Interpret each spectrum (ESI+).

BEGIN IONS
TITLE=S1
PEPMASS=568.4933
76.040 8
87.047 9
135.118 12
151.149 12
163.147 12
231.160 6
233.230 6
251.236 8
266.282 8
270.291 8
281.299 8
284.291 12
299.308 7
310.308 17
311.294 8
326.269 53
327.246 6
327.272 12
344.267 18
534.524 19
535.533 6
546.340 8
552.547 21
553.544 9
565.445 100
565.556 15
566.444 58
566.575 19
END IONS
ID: Best ion formula, uncertain: C34H66NO5+. Much of the strong signal is not assigned to this ion. RT 9.7 min.

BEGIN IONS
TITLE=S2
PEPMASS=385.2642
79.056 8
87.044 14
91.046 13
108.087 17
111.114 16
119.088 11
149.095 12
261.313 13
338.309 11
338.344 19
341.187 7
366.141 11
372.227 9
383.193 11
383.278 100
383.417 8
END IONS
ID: Ion formula C27H33N2+; adduct and structure open. A better scan would help confirm this. Much of the strong signal is not assigned to this ion. RT 9.6 min.

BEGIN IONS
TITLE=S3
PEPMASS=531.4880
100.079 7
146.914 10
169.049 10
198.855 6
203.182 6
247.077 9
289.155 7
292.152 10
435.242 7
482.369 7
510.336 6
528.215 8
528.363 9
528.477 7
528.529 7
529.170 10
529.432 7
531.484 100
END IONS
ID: Best ion formula, uncertain: C32H64N2NaO2+. This ion alone may not settle the call. RT 9.7 min.

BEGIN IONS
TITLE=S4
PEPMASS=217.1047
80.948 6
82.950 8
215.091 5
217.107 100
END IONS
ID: Reads as inorganic or metal-containing ion. A better scan would help confirm this. Confidence 0.77. RT 10.0 min.

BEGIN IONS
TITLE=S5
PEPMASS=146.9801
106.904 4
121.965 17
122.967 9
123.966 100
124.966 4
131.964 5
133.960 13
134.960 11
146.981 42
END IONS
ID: Reads as inorganic or metal-containing ion. Confidence 0.80. RT 10.1 min.

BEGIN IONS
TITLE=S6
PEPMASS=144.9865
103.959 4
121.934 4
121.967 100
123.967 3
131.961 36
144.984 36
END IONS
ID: Reads as inorganic or metal-containing ion. Confidence 0.80. RT 10.3 min.

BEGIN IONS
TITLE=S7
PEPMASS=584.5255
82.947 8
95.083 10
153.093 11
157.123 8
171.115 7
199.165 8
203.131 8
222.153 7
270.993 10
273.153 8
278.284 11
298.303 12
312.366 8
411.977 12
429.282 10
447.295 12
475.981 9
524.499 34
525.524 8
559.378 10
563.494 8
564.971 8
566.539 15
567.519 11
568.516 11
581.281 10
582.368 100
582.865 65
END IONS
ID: Best ion formula, uncertain: C35H70NO5+. Much of the strong signal is not assigned to this ion. RT 9.8 min.

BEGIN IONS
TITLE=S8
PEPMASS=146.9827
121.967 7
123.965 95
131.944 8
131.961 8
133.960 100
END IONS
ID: Reads as inorganic or metal-containing ion. Confidence 0.80. RT 9.9 min.

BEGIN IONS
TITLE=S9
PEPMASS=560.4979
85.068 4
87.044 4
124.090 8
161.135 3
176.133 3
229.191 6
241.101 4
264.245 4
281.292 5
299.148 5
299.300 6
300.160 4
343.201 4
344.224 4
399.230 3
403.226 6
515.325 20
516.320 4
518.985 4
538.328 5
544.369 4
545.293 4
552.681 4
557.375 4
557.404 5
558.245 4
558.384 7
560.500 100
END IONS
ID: Best ion formula, uncertain: C34H67NNaO3+. This ion alone may not settle the call. RT 9.9 min.

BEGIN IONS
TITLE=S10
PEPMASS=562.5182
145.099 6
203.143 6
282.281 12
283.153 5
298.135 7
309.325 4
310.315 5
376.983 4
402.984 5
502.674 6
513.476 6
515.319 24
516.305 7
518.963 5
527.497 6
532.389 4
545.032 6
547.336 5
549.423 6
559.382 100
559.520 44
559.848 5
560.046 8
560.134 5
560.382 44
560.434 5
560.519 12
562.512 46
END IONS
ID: Best ion formula, uncertain: C36H68NO3+. A better scan would help confirm this. Much of the strong signal is not assigned to this ion. RT 10.2 min.

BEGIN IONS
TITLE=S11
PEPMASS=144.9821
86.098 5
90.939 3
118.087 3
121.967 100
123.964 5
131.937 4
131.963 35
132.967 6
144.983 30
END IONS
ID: Reads as inorganic or metal-containing ion. Confidence 0.80. RT 9.9 min.

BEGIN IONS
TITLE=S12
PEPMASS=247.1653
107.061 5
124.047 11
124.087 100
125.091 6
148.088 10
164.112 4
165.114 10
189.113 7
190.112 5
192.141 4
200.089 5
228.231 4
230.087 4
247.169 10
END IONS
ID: Best ion formula, uncertain: C12H19N6+. A better scan would help confirm this. Confidence 0.88. RT 9.6 min.
Peaks: 247.169: C12H19N6+ (precursor); 189.113: C10H13N4+ (loss of C2H6N2); 165.114: C8H13N4+ (loss of C4H6N2); 124.087: C6H10N3+; 107.061: C6H7N2+

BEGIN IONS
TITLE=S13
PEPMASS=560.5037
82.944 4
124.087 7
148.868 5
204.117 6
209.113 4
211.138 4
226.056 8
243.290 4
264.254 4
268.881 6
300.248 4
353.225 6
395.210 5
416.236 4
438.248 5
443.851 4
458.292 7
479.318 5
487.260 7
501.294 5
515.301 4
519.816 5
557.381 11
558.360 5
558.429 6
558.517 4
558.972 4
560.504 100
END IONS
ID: Best ion formula, uncertain: C36H66NO3+. A better scan would help confirm this. RT 9.9 min.

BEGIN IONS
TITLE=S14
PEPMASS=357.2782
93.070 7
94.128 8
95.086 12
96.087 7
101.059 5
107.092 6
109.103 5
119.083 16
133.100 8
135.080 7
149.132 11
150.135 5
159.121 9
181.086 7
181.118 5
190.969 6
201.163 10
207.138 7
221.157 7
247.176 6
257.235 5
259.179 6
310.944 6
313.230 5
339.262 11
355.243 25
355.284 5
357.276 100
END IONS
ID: Best ion formula, uncertain: C24H37O2+. RT 10.3 min.

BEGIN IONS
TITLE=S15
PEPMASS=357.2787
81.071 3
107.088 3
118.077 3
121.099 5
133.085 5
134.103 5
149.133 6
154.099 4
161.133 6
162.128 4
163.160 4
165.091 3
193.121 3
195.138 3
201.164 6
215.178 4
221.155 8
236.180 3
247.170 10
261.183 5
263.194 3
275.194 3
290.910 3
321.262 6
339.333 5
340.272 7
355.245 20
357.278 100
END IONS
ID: Best ion formula, uncertain: C24H37O2+. RT 9.7 min.

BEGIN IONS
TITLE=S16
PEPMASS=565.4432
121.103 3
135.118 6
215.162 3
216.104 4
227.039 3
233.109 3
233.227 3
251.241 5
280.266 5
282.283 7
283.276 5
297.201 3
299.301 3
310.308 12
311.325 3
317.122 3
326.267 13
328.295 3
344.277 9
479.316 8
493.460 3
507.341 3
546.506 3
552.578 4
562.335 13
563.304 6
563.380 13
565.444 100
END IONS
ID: Best ion formula, uncertain: C32H62NaO6+. This ion alone may not settle the call. RT 9.8 min.

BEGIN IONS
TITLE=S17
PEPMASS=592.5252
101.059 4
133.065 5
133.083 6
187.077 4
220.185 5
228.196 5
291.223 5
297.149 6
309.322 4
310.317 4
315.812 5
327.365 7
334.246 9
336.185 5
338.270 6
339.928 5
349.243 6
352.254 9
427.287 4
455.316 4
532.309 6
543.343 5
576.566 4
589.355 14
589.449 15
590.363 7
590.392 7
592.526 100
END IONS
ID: Best ion formula, uncertain: C35H71NNaO4+. This ion alone may not settle the call. RT 9.7 min.

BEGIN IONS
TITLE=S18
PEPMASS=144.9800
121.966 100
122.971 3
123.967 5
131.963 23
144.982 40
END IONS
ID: Reads as inorganic or metal-containing ion. Confidence 0.80. RT 10.0 min.

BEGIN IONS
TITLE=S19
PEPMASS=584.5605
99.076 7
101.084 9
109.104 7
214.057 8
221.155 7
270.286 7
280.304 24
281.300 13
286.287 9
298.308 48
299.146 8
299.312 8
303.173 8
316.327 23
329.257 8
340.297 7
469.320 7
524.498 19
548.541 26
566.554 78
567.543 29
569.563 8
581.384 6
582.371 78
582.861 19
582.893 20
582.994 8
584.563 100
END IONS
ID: Best ion formula, uncertain: C36H74NO4+. RT 9.9 min.

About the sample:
Species: Homo sapiens
Acquired on: maXis impact HD
Extract: 90% ethanol-water
Material: stool (fecal swab)
Method: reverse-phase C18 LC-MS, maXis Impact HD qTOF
Study: American Gut Phase 1 - Metabolomics
